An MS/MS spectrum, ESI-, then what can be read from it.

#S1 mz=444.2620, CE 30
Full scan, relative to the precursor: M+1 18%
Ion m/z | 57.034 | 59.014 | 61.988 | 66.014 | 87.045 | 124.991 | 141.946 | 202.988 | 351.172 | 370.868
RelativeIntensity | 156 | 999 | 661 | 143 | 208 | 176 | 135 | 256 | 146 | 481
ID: By mass alone: 87.045 C4H7O2-, 59.014 C2H3O2-, 57.034 C3H5O-. No formula scored well. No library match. tR 7.4 min.

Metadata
Sample origin: Homo sapiens
Mass spectrometer: Thermo Q Exactive Orbitrap
Clinical group: healthy control
Material: blood serum
Run details: sample source: Blood serum; chromatography: Reversed phase; ACQUITY UPLC BEH C18 (50 x 2.1 mm, 1.7 µm); treatment: C
Title: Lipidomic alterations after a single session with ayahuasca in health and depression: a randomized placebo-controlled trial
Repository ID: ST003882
